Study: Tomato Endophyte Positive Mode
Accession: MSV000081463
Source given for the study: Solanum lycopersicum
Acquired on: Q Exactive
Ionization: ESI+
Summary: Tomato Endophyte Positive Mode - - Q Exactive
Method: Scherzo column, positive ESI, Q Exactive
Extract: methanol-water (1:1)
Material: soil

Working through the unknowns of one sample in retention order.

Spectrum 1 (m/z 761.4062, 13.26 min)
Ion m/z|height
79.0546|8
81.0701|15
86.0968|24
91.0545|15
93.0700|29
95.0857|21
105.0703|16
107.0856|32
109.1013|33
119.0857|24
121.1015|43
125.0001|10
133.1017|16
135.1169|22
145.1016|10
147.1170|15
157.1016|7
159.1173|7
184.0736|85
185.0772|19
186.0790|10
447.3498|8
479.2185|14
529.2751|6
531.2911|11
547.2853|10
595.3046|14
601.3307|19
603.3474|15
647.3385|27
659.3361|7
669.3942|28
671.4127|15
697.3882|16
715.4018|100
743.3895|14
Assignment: Neutral losses: CH2O2 to 715.4018, CH2O2 + H2O to 697.3882. Small ions: 159.1173 C12H15+, 157.1016 C12H13+, 147.1170 C11H15+, 145.1016 C11H13+, 135.1169 C10H15+, 133.1017 C10H13+, 121.1015 C9H13+, 119.0857 C9H11+, 109.1013 C8H13+, 107.0856 C8H11+, 105.0703 C8H9+, 95.0857 C7H11+, 93.0700 C7H9+, 91.0545 C7H7+, 86.0968 C5H12N+, 81.0701 C6H9+, 79.0546 C6H7+. Formula: undetermined. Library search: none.

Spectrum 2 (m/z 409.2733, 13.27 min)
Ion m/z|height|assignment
79.0546|4|C6H7+
81.0702|13|C6H9+
83.0859|4|C6H11+
91.0546|5|C7H7+
93.0701|13|C7H9+
95.0857|12|C7H11+
105.0698|8|C8H9+
107.0858|14|C8H11+
109.0650|3|C7H9O+
109.1015|13|C8H13+
119.0859|8|C9H11+
121.1017|8|C9H13+
123.0420|7|
123.0807|6|C8H11O+
123.1174|8|C9H15+
133.1015|13|C10H13+
135.1168|7|C10H15+
145.1017|6|C11H13+
147.1170|11|C11H15+
157.1015|4|C12H13+
159.1175|5|C12H15+
173.1332|5|C13H17+
231.0662|5|
245.0818|4|
258.0531|5|
271.0968|4|
273.0758|21|
275.0915|37|
287.0914|4|
321.2402|4|
333.1138|9|
348.1365|6|
349.1457|4|
373.1805|5|
391.1912|51|
409.2734|100|precursor
Assignment: Likely formula C27H36O3 ([M+H]+, ion C27H37O3+). This scan alone may not settle the call. Confidence 0.74.
Possible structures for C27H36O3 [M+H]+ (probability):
- Apo-10'-violaxanthal, CC(C=CC=O)=CC=CC=C(C)C=CC=C(C)C=CC12OC1(C)CC(O)CC2(C)C 18%
- CC(C=CC=O)=CC=CC=C(C)C=CC=C(C)C1C=C2C(C)(C)CC(O)CC2(C)O1 (in silico) 4%
- CC(=O)CCCC(C)(C)C(=O)C=CC(C)=CC=CC(C)=CC=CC=C(C)C=CC=O 3%
- not listed 75%

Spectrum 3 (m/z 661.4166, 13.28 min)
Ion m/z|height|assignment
81.0702|2|C6H9+
93.0701|1|C7H9+
95.0857|1|C7H11+
100.1122|1|C6H14N+
105.0700|2|C8H9+
107.0857|2|C8H11+
109.1014|1|C8H13+
119.0859|2|C9H11+
121.1012|1|C9H13+
122.0944|1|C6H13NNa+
133.1016|1|C10H13+
145.1011|2|C11H13+
147.1172|1|C11H15+
150.0528|7|C6H9NNaO2+
154.0841|2|C6H13NNaO2+
159.1173|1|C12H15+
168.0997|1|C7H15NNaO2+
222.1107|11|C10H17NNaO3+
263.1374|2|C12H20N2NaO3+
277.1518|2|
335.1932|2|
349.2112|1|
363.1922|3|
377.2058|9|C18H30N2NaO5+
430.2686|2|
435.2477|2|
449.2623|2|
462.2565|4|C22H37N3NaO6+
476.2740|12|
534.3170|1|
543.3515|1|C28H48N4NaO5+
548.3304|3|C27H47N3NaO7+
589.3585|9|
625.3511|1|
643.3627|1|
661.4162|100|precursor
Assignment: Likely formula C33H58N4O8 ([M+Na]+, ion C33H58N4NaO8+). Class: Peptidomimetics. Confidence 0.85.
Possible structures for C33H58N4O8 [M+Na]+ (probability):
- Sporidesmolide-I, CC(C)CC1N=C(O)C(C(C)C)N=C(O)C(C(C)C)OC(=O)C(CC(C)C)N(C)C(=O)C(C(C)C)N=C(O)C(C(C)C)OC1=O 16%
- CC(C)CC1NC(=O)C(C(C)C)NC(=O)CC(C)COC(=O)C(CC(C)C)N(C)C(=O)C(C(C)C)NC(=O)C(C(C)C)OC1=O 14%
- not listed 70%

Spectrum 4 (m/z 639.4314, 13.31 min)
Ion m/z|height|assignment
72.0812|9|C4H10N+
81.0702|7|C6H9+
83.0495|3|
86.0969|19|C5H12N+
91.0544|6|C7H7+
93.0700|6|C7H9+
95.0856|8|C7H11+
100.1123|100|C6H14N+
101.0596|3|
105.0703|7|C8H9+
107.0859|7|C8H11+
109.1015|3|
119.0857|7|C9H11+
121.1017|8|C9H13+
123.0424|2|
131.0862|3|
133.1015|3|
145.1015|2|
146.1180|3|
228.1596|7|C12H22NO3+
285.2172|8|C15H29N2O3+
299.2334|13|C16H31N2O3+
327.2275|18|C17H31N2O4+
413.1386|3|
431.1481|3|
441.1346|2|
458.3241|6|C23H44N3O6+
461.1261|14|
483.1815|8|
525.2298|2|
553.2599|3|
593.2892|22|
597.2491|69|
598.2493|3|
611.4399|37|C32H59N4O7+ (CO lost)
621.3142|6|
Assignment: Likely formula C33H58N4O8 ([M+H]+, ion C33H59N4O8+). This scan alone may not settle the call. Confidence 0.77.
Possible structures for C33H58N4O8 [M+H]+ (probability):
- Sporidesmolide-I, CC(C)CC1N=C(O)C(C(C)C)N=C(O)C(C(C)C)OC(=O)C(CC(C)C)N(C)C(=O)C(C(C)C)N=C(O)C(C(C)C)OC1=O 24%
- CC(C)CC1NC(=O)C(C(C)C)NC(=O)CC(C)COC(=O)C(CC(C)C)N(C)C(=O)C(C(C)C)NC(=O)C(C(C)C)OC1=O 11%
- not listed 65%

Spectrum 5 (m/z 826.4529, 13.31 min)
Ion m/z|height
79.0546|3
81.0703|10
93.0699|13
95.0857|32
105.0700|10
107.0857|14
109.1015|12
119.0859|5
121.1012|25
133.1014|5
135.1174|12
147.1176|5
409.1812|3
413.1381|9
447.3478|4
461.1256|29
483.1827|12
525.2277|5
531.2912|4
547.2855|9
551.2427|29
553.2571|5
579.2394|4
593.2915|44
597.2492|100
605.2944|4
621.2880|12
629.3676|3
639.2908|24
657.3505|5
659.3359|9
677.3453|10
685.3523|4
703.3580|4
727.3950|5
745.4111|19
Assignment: Small ions: 135.1174 C10H15+, 121.1012 C9H13+, 109.1015 C8H13+, 107.0857 C8H11+, 105.0700 C8H9+, 95.0857 C7H11+, 93.0699 C7H9+, 81.0703 C6H9+. Formula: undetermined. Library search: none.

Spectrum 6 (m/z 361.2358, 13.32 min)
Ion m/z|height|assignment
79.0545|3|C6H7+
81.0701|6|C6H9+
83.0858|3|C6H11+
91.0543|6|C7H7+
93.0701|5|C7H9+
95.0858|7|C7H11+
105.0699|6|C8H9+
107.0859|5|C8H11+
109.1015|6|C8H13+
117.0698|1|C9H9+
119.0855|5|C9H11+
121.1013|6|C9H13+
123.0803|1|C8H11O+
123.1170|3|C9H15+
129.0547|3|C6H9O3+
129.0702|1|C10H9+
131.0858|3|C10H11+
133.0642|1|C9H9O+
133.1013|3|C10H13+
135.1161|3|C10H15+
145.1016|3|C11H13+
147.1171|4|C11H15+
149.1331|2|C11H17+
157.1012|1|C12H13+
159.1171|2|C12H15+
161.1329|3|C12H17+
171.1172|1|C13H15+
189.1274|3|C13H17O+
203.1794|1|C15H23+
236.1562|1|
254.2850|1|
265.1222|6|
279.1386|1|
280.1466|3|
343.3033|1|
361.2345|100|precursor
Assignment: Tentative composition C20H34NaO4+. Confidence 0.66.

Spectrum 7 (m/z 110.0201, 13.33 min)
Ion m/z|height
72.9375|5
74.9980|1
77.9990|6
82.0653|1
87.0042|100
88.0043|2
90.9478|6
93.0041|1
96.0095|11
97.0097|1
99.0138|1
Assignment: Likely magnesium adduct ion: MgC2H4N3O+. Confidence 0.92.

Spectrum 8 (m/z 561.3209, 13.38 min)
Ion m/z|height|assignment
79.0546|17|C6H7+
81.0702|28|C6H9+
89.0599|24|
91.0544|21|C7H7+
93.0700|51|C7H9+
95.0493|12|C6H7O+
95.0859|28|C7H11+
105.0700|33|C8H9+
107.0857|37|C8H11+
109.1016|24|C8H13+
119.0859|39|C9H11+
121.0649|14|C8H9O+
121.1014|30|C9H13+
123.1171|11|C9H15+
131.0858|12|C10H11+
133.0862|16|
133.1011|30|C10H13+
135.1168|31|C10H15+
145.1014|15|C11H13+
147.1173|20|C11H15+
149.0961|11|C10H13O+
159.1172|15|C12H15+
259.0974|11|C15H15O4+
273.0760|14|C15H13O5+
309.1117|15|C19H17O4+
323.1284|15|C20H19O4+
351.1595|12|C22H23O4+
389.1770|12|C25H25O4+
407.1836|24|
409.2036|15|C25H29O5+
425.1972|24|C25H29O6+
447.3478|17|
457.2391|11|C30H33O4+
525.3038|26|
543.3118|85|C35H43O5+ (H2O lost)
561.3199|100|precursor
Assignment: Tentative composition C35H45O6+. Confidence 0.50.

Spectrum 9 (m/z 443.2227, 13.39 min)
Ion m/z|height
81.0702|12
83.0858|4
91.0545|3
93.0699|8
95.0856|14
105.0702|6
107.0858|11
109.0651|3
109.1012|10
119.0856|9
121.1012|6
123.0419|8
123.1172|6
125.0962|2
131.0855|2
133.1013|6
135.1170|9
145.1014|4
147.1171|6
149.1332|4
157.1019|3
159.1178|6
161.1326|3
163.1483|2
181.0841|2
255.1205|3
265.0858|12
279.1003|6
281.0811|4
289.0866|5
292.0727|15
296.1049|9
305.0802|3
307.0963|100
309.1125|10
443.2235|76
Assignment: Formula candidates: C29H31O4+ 0.77. Assuming C29H31O4+: assigned ions: 309.1125 C19H17O4+, 307.0963 C19H15O4+, 289.0866 C19H13O3+, 281.0811 C17H13O4+, 265.0858 C17H13O3+, 159.1178 C12H15+, 147.1171 C11H15+, 135.1170 C10H15+, 133.1013 C10H13+, 123.1172 C9H15+, 121.1012 C9H13+, 119.0856 C9H11+, 109.1012 C8H13+, 107.0858 C8H11+, 105.0702 C8H9+, 95.0856 C7H11+, 93.0699 C7H9+, 81.0702 C6H9+. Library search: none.

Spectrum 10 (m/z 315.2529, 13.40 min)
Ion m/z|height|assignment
79.0545|22|C6H7+
81.0701|48|C6H9+
91.0544|11|C7H7+
93.0701|30|C7H9+
95.0857|72|C7H11+
97.0650|23|C6H9O+
97.1018|11|C7H13+
105.0702|24|C8H9+
107.0855|48|C8H11+
109.0649|15|C7H9O+
109.1015|49|C8H13+
119.0855|22|C9H11+
121.1013|28|C9H13+
123.1172|27|C9H15+
131.0859|15|C10H11+
133.1012|22|C10H13+
135.1171|34|C10H15+
143.0858|10|C11H11+
145.1015|11|C11H13+
147.1172|28|C11H15+
157.1014|27|C12H13+
159.1175|14|C12H15+
161.0599|12|
171.1174|14|C13H15+
173.1326|13|C13H17+
187.0758|11|
187.1116|100|
209.0811|27|
213.1270|11|
227.1067|13|
229.1223|14|
255.1004|44|
269.1887|11|
271.1701|27|
273.1111|56|
297.2207|29|
Assignment: Likely formula C18H34O4 ([M+H]+, ion C18H35O4+). Confidence 0.77.

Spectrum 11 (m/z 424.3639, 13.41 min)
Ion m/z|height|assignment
71.0860|24|C5H11+
73.0653|2|
79.0545|2|
81.0700|12|C6H9+
83.0857|3|
85.1015|17|C6H13+
89.0599|100|
93.0702|6|C7H9+
95.0858|11|C7H11+
97.1014|5|C7H13+
99.1174|2|
105.0699|2|
107.0705|6|C4H11O3+
107.0859|6|C8H11+
109.1016|5|C8H13+
111.1173|2|
119.0857|7|C9H11+
121.0643|2|
121.1020|2|
123.0420|6|
123.0809|2|
123.1173|2|
133.0861|48|
135.1173|2|
151.0968|3|
175.1476|2|
177.1128|10|
195.1219|2|
237.1107|2|
239.1494|18|C10H23O6+
257.2469|3|
286.1076|5|
406.2009|2|
406.2884|2|
406.3434|3|
407.3375|24|C22H47O6+ (NH3 lost)
Assignment: [M+NH4]+ of C22H46O6; probably Laureth-5, CCCCCCCCCCCCOCCOCCOCCOCCOCCO or a near isomer. Class: Organooxygen compounds. Confidence 0.78.
Possible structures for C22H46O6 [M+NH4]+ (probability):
- Laureth-5, CCCCCCCCCCCCOCCOCCOCCOCCOCCO 78%
- not listed 22%

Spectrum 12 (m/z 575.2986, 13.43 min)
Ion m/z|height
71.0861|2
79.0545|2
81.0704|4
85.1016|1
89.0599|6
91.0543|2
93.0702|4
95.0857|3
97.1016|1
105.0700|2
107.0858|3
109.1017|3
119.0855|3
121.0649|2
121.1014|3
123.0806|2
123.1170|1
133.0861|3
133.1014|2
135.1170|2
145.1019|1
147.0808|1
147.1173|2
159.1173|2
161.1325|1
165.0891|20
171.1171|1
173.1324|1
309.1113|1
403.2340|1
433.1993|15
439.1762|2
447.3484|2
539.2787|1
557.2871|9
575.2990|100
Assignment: Neutral losses: H2O to 557.2871. Formula candidates: C33H44NaO7+ 0.82. If right, neutral C33H44O7, [M+Na]+. Assuming C33H44NaO7+: fragment formulas: 557.2871 C33H42NaO6+, 439.1762 C25H27O7+, 433.1993 C25H30NaO5+, 165.0891 C8H14NaO2+, 161.1325 C12H17+, 159.1173 C12H15+, 147.1173 C11H15+, 147.0808 C10H11O+, 135.1170 C10H15+, 133.1014 C10H13+, 123.0806 C8H11O+, 121.1014 C9H13+, 121.0649 C8H9O+, 119.0855 C9H11+, 109.1017 C8H13+, 107.0858 C8H11+, 105.0700 C8H9+, 95.0857 C7H11+, 93.0702 C7H9+, 91.0543 C7H7+, 81.0704 C6H9+, 79.0545 C6H7+, 71.0861 C5H11+. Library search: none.

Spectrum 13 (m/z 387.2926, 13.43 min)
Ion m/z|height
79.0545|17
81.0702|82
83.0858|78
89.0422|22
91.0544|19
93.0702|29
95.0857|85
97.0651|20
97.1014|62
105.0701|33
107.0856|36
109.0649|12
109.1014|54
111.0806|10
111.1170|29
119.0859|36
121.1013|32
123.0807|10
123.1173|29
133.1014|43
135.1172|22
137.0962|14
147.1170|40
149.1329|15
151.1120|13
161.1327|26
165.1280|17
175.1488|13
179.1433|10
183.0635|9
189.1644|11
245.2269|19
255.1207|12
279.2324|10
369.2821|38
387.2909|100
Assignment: Neutral losses: H2O to 369.2821. Formula candidates: C22H43O3S+ 0.61. Assuming C22H43O3S+: fragments: 369.2821 C22H41O2S+, 279.2324 C18H31O2+, 189.1644 C14H21+, 179.1433 C12H19O+, 175.1488 C13H19+, 165.1280 C11H17O+, 161.1327 C12H17+, 151.1120 C10H15O+, 149.1329 C11H17+, 147.1170 C11H15+, 137.0962 C9H13O+, 135.1172 C10H15+, 133.1014 C10H13+, 123.1173 C9H15+, 123.0807 C8H11O+, 121.1013 C9H13+, 119.0859 C9H11+, 111.1170 C8H15+, 111.0806 C7H11O+, 109.1014 C8H13+, 109.0649 C7H9O+, 107.0856 C8H11+, 105.0701 C8H9+, 97.1014 C7H13+, 97.0651 C6H9O+, 95.0857 C7H11+, 93.0702 C7H9+, 91.0544 C7H7+, 89.0422 C4H9S+, 83.0858 C6H11+, 81.0702 C6H9+, 79.0545 C6H7+. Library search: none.

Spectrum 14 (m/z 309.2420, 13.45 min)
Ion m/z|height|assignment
71.0860|51|C5H11+
79.0546|40|C6H7+
81.0338|11|C5H5O+
81.0702|68|C6H9+
83.0495|14|C5H7O+
83.0858|25|C6H11+
91.0544|30|C7H7+
93.0701|66|C7H9+
95.0493|16|C6H7O+
95.0857|60|C7H11+
97.0649|9|C6H9O+
97.1013|16|C7H13+
99.0806|50|C6H11O+
105.0702|25|C8H9+
107.0857|48|C8H11+
109.0650|9|C7H9O+
109.1013|38|C8H13+
119.0857|23|C9H11+
121.1014|42|C9H13+
123.0806|19|C8H11O+
123.1170|15|C9H15+
125.0966|8|C8H13O+
133.1012|24|C10H13+
135.1170|50|C10H15+
137.0963|11|C9H13O+
145.1013|10|C11H13+
147.1171|19|C11H15+
149.1327|18|C11H17+
151.1121|32|C10H15O+
159.1182|8|
161.1329|15|C12H17+
163.1120|14|C11H15O+
163.1490|8|C12H19+
175.1494|8|C13H19+
179.1434|100|C12H19O+
277.2163|64|C18H29O2+ (CH4O lost)
Assignment: A weak lead: FA 18:3;O methyl ester, C19H32O3, [M+H]+. Confidence 0.64.

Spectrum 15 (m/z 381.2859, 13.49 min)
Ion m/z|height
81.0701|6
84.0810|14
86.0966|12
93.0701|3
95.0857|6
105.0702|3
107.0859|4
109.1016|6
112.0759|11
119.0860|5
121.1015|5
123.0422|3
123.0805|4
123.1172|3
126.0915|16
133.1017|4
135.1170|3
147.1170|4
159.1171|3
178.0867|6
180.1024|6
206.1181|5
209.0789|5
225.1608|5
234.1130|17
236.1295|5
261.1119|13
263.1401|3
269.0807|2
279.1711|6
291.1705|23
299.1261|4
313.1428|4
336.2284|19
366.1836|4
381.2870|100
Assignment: Neutral losses: C2H7N to 336.2284. Small ions: 159.1171 C12H15+, 147.1170 C11H15+, 135.1170 C10H15+, 133.1017 C10H13+, 126.0915 C7H12NO+, 123.1172 C9H15+, 121.1015 C9H13+, 119.0860 C9H11+, 112.0759 C6H10NO+, 109.1016 C8H13+, 107.0859 C8H11+, 105.0702 C8H9+, 95.0857 C7H11+, 93.0701 C7H9+, 86.0966 C5H12N+, 84.0810 C5H10N+, 81.0701 C6H9+. Formula candidates: C20H37N4O3+ 0.14. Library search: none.

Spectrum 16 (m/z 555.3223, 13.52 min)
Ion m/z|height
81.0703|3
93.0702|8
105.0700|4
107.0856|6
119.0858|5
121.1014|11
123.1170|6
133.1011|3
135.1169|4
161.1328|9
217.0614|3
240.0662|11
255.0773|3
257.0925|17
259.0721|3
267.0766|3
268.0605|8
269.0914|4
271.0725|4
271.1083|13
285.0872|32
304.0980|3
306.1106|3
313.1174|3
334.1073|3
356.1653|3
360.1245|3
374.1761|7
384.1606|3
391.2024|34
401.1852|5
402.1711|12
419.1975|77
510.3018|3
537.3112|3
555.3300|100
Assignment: Small ions: 161.1328 C12H17+, 135.1169 C10H15+, 123.1170 C9H15+, 121.1014 C9H13+, 119.0858 C9H11+, 107.0856 C8H11+, 105.0700 C8H9+, 93.0702 C7H9+. Formula candidates: C35H43N2O4+ 0.32. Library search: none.
